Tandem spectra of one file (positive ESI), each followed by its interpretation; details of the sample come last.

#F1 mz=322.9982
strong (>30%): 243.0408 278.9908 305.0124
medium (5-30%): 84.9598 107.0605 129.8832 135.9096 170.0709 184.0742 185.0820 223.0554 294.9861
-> Neutral losses: SO3 to 243.0408. RT = 38 s

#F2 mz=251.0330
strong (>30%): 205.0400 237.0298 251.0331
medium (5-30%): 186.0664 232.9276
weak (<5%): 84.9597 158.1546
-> C10H8ClN4O2+; most likely C10H7ClN4O2 as [M+H]+. No structure assigned. RT = 141 s

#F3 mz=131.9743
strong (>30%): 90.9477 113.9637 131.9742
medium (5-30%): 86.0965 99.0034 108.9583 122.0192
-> Likely inorganic or metal-containing ion. RT = 129 s

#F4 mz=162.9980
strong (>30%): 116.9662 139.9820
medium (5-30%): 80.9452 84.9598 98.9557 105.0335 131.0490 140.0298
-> Likely inorganic or metal-containing ion. RT = 73 s

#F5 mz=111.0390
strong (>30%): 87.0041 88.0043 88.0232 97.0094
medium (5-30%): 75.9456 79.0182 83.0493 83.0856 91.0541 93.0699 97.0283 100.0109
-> Not annotated. RT = 314 s

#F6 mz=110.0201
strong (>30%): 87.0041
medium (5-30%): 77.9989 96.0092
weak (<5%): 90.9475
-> Likely magnesium adduct ion: MgC2H4N3O+. RT = 232 s

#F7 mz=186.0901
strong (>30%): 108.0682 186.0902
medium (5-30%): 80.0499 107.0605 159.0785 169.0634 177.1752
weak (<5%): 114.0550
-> Neutral losses: NH3 to 169.0634. RT = 52 s

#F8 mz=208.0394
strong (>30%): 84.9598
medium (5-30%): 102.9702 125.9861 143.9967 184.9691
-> Likely calcium adduct ion: CaC7H10N3O2+. RT = 244 s

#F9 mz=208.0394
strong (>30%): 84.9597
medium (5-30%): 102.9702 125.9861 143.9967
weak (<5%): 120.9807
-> Likely calcium adduct ion: CaC7H10N3O2+. RT = 290 s

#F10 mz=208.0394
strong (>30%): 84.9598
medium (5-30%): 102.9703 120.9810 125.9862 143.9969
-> Likely calcium adduct ion: CaC7H10N3O2+. RT = 361 s

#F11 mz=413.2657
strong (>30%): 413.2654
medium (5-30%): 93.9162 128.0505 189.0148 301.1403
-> Tentatively Dioctyl Phthalate, CCCCCCCCOC(=O)c1ccccc1C(=O)OCCCCCCCC or a related isomer (C24H38O4, [M+Na]+). RT = 496 s.
Peak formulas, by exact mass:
  189.0148 = C8H6NaO4+
  301.1403 = C16H22NaO4+
  413.2654 = precursor
Chance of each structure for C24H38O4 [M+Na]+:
  Dioctyl Phthalate, CCCCCCCCOC(=O)c1ccccc1C(=O)OCCCCCCCC: 0.48
  Diisooctyl phthalate, CC(C)CCCCCOC(=O)c1ccccc1C(=O)OCCCCCC(C)C: 0.17
  CCCCCCC(C)OC(=O)c1ccccc1C(=O)OC(C)CCCCCC: 0.04
  other: 0.31

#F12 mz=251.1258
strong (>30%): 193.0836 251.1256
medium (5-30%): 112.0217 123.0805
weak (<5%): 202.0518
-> Best ion formula, uncertain: C12H20NaO4+. RT = 497 s.
Peak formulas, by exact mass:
  123.0805 = C8H11O+
  193.0836 = C9H14NaO3+ loss of C3H6O
  251.1256 = precursor

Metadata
Mass spectrometer: Q Exactive
Run type: blank
Title: Homechem LCMS data
MassIVE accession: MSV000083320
